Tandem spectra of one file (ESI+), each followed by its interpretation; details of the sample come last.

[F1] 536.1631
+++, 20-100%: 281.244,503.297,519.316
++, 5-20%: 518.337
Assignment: Tentative composition C26H26F4N3O3S+. A better scan would help confirm this. Some main peaks are unassigned, so the spectrum may be mixed. RT 0.1 min.

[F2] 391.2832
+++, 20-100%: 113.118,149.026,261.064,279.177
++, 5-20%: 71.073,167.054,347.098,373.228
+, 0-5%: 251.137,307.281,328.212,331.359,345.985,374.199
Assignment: Tentative composition C24H39O4+. Some main peaks are unassigned, so the spectrum may be mixed. RT 0.1 min.

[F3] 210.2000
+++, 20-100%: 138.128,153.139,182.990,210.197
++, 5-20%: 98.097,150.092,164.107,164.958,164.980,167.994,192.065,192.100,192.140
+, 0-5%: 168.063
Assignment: No formula scored well. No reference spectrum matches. RT 0.2 min.

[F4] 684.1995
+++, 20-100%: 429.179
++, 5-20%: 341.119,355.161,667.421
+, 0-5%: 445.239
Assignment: Likely siloxane background ion. A better scan would help confirm this. RT 0.4 min.

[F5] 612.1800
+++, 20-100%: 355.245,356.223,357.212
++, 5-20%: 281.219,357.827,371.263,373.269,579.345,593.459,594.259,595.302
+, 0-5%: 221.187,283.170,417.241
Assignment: Likely siloxane background ion. A better scan would help confirm this. RT 0.4 min.

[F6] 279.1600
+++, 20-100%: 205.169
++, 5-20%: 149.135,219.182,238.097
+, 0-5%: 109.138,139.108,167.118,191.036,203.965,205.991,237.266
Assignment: Tentative composition C16H23O4+. A better scan would help confirm this. Some main peaks are unassigned, so the spectrum may be mixed. RT 0.4 min.

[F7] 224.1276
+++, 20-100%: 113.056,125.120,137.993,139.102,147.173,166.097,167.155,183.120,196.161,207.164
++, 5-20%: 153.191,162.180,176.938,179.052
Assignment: Composition C12H18NO3+; not identified further. A better scan would help confirm this. Some main peaks are unassigned, so the spectrum may be mixed. RT 0.6 min.

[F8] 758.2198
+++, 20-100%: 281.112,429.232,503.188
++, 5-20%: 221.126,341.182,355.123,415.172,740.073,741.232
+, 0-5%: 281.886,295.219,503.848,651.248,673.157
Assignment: Likely siloxane background ion. A better scan would help confirm this. RT 0.6 min.

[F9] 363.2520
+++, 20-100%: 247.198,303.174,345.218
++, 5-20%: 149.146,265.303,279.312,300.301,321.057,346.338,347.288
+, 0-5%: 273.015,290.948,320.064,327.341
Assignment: Tentative composition C22H35O4+. A better scan would help confirm this. Some main peaks are unassigned, so the spectrum may be mixed. RT 0.6 min.

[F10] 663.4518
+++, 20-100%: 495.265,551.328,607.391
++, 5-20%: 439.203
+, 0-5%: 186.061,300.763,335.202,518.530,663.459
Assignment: Likely Tris(2,4-di-tert-butylphenyl)phosphate, CC(C)(C)c1ccc(OP(=O)(Oc2ccc(C(C)(C)C)cc2C(C)(C)C)Oc2ccc(C(C)(C)C)cc2C(C)(C)C)c(C(C)(C)C)c1 (C42H63O4P, [M+H]+). RT 0.7 min.
Candidates for C42H63O4P [M+H]+, with the chance of each: Tris(2,4-di-tert-butylphenyl)phosphate, CC(C)(C)c1ccc(OP(=O)(Oc2ccc(C(C)(C)C)cc2C(C)(C)C)Oc2ccc(C(C)(C)C)cc2C(C)(C)C)c(C(C)(C)C)c1 0.80; tris(3,5-ditert-butylphenyl) phosphate, CC(C)(C)c1cc(OP(=O)(Oc2cc(C(C)(C)C)cc(C(C)(C)C)c2)Oc2cc(C(C)(C)C)cc(C(C)(C)C)c2)cc(C(C)(C)C)c1 0.04; other 0.16
Assigned peaks: 439.203: C26H32O4P+; 495.265: C30H40O4P+; 551.328: C34H48O4P+; 607.391: C38H56O4P+; 663.459: precursor

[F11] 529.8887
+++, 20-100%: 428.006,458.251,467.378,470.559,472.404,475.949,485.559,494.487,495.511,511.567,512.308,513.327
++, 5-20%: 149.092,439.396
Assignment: Likely inorganic or metal-containing ion. A better scan would help confirm this. RT 0.7 min.

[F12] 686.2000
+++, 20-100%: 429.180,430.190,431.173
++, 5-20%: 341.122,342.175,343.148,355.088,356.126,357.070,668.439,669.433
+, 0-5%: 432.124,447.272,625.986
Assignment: Likely siloxane background ion. A better scan would help confirm this. RT 0.7 min.

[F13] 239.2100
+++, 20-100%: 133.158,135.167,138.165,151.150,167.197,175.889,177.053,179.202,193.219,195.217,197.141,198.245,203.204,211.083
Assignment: Composition C14H27N2O+; not identified further. A better scan would help confirm this. Some main peaks are unassigned, so the spectrum may be mixed. RT 0.8 min.

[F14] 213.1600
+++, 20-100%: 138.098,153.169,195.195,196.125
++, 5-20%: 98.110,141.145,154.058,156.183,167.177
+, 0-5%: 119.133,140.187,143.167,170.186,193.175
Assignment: Composition C11H21N2O2+; not identified further. A better scan would help confirm this. Some main peaks are unassigned, so the spectrum may be mixed. RT 0.8 min.

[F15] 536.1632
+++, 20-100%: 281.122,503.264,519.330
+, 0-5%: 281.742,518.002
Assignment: Likely siloxane background ion. A better scan would help confirm this. RT 1.1 min.

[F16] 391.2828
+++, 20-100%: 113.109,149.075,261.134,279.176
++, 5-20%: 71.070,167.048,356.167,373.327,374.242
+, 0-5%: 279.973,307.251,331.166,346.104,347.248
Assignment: Tentative composition C24H39O4+. A better scan would help confirm this. Some main peaks are unassigned, so the spectrum may be mixed. RT 1.2 min.

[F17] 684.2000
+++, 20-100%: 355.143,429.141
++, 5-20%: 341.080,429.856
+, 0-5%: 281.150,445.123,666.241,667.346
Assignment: Likely siloxane background ion. A better scan would help confirm this. RT 1.4 min.

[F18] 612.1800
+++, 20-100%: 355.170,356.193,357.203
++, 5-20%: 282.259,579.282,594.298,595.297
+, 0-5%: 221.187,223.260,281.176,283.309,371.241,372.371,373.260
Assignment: Likely siloxane background ion. A better scan would help confirm this. RT 1.4 min.

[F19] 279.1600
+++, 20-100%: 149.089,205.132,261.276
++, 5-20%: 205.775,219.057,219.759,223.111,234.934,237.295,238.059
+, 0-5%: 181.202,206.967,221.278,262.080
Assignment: Composition C16H23O4+; not identified further. A better scan would help confirm this. Some main peaks are unassigned, so the spectrum may be mixed. RT 1.5 min.

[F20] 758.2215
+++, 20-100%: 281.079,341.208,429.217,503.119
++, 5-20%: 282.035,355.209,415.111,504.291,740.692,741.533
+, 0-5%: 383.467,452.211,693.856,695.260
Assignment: Likely siloxane background ion. A better scan would help confirm this. RT 1.7 min.

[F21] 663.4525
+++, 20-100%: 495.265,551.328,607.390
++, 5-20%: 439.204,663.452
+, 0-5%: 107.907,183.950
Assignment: Likely Tris(2,4-di-tert-butylphenyl)phosphate, CC(C)(C)c1ccc(OP(=O)(Oc2ccc(C(C)(C)C)cc2C(C)(C)C)Oc2ccc(C(C)(C)C)cc2C(C)(C)C)c(C(C)(C)C)c1 (C42H63O4P, [M+H]+). RT 1.7 min.
Candidates for C42H63O4P [M+H]+, with the chance of each: Tris(2,4-di-tert-butylphenyl)phosphate, CC(C)(C)c1ccc(OP(=O)(Oc2ccc(C(C)(C)C)cc2C(C)(C)C)Oc2ccc(C(C)(C)C)cc2C(C)(C)C)c(C(C)(C)C)c1 0.80; tris(3,5-ditert-butylphenyl) phosphate, CC(C)(C)c1cc(OP(=O)(Oc2cc(C(C)(C)C)cc(C(C)(C)C)c2)Oc2cc(C(C)(C)C)cc(C(C)(C)C)c2)cc(C(C)(C)C)c1 0.04; other 0.16
Assigned peaks: 439.204: C26H32O4P+; 495.265: C30H40O4P+; 551.328: C34H48O4P+; 607.390: C38H56O4P+; 663.452: precursor

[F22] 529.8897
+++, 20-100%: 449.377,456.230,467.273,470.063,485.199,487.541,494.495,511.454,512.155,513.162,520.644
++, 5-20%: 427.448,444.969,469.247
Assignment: Likely inorganic or metal-containing ion. A better scan would help confirm this. RT 1.7 min.

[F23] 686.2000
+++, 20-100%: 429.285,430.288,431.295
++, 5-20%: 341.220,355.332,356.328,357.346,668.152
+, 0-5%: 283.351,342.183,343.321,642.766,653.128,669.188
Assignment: Likely siloxane background ion. A better scan would help confirm this. RT 1.8 min.

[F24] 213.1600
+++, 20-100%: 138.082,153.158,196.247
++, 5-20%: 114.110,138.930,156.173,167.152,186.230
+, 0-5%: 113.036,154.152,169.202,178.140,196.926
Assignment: Composition C11H21N2O2+; not identified further. A better scan would help confirm this. Some main peaks are unassigned, so the spectrum may be mixed. RT 1.8 min.

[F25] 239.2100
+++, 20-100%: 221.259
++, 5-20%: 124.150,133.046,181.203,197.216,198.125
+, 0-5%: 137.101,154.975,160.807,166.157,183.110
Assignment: Composition C14H27N2O+; not identified further. A better scan would help confirm this. Some main peaks are unassigned, so the spectrum may be mixed. RT 1.9 min.

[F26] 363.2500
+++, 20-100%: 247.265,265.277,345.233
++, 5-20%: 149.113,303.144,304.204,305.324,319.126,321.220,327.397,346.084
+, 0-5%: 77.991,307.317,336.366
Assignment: Tentative composition C22H35O4+. A better scan would help confirm this. Some main peaks are unassigned, so the spectrum may be mixed. RT 2.0 min.

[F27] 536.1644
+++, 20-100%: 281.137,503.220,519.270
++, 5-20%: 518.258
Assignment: Likely siloxane background ion. A better scan would help confirm this. RT 2.2 min.

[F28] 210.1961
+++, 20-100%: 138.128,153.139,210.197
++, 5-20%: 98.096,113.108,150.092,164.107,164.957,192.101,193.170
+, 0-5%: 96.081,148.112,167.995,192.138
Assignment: Tentative composition C12H24N3+. This spectrum alone may not be enough to confirm it. RT 2.2 min.
Assigned peaks: 98.096: C6H12N+; 113.108: C6H13N2+; 138.128: C9H16N+; 153.139: C9H17N2+; 193.170: C12H21N2+; 210.197: precursor

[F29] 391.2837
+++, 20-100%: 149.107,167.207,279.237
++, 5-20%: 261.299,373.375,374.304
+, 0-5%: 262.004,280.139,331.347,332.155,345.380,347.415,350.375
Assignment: Tentative composition C24H39O4+. A better scan would help confirm this. Some main peaks are unassigned, so the spectrum may be mixed. RT 2.2 min.

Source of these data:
Species: Homo sapiens
MS platform: LTQ Orbitrap Velos
Preparation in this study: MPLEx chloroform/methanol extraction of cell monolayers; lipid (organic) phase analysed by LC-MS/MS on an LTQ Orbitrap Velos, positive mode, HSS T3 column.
This injection: treatment: icMERS-CoV infection; time: 12 h; method: lipidomics LC-MS/MS positive mode, HSS T3 column, LTQ Orbitrap Velos; material: primary human airway epithelial cells
Data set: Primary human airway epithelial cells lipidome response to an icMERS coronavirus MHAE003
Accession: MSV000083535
